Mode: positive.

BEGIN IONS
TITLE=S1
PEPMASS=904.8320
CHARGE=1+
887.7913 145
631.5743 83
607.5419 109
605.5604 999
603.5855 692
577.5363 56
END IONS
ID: Ion formula C57H110NO6+; adduct and structure open. Retention time: 1737 s.

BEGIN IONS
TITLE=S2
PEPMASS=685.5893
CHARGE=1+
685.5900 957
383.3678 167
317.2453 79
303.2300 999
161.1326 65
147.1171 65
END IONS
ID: Tentatively SE 28:1/18:2, CCCCCC=CCC=CCCCCCCCC(=O)OC1CCC2(C)C(=CCC3C2CCC2(C)C(C(C)CCC(C)C(C)C)CCC32)C1 or a related isomer (C46H78O2, [M+Na]+). Estimated probability 0.53. Retention time: 1742 s.
Peaks:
- m/z 685.5900 precursor
- m/z 383.3678 C28H47+
- m/z 317.2453 C19H34NaO2+
- m/z 303.2300 C18H32NaO2+
- m/z 161.1326 C12H17+
- m/z 147.1171 C11H15+
Ranked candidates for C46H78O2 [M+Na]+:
- 0.53 SE 28:1/18:2, CCCCCC=CCC=CCCCCCCCC(=O)OC1CCC2(C)C(=CCC3C2CCC2(C)C(C(C)CCC(C)C(C)C)CCC32)C1
- 0.08 CCCCCC=CCC=CCCCCCCCC(=O)OC1CCC2(C)C(=CCC3(C)C2CCC2(C)C(C(C)CCCC(C)C)CCC23)C1
- 0.06 CCCCCC=CCC=CCCCCCCCC(=O)OC1CCC2(C)C(=CCC3C2CCC2(C)C(C(C)CCCCC(C)C)CCC32)C1
- 0.33 none of these

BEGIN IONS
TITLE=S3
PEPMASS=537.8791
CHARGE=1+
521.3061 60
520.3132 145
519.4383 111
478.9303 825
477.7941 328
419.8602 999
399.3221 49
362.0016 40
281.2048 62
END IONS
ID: Likely inorganic or metal-containing ion. A better scan would help confirm this. Estimated probability 0.78. Retention time: 1745 s.

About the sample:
Species: Homo sapiens
MS platform: LTQ Velos ETD
This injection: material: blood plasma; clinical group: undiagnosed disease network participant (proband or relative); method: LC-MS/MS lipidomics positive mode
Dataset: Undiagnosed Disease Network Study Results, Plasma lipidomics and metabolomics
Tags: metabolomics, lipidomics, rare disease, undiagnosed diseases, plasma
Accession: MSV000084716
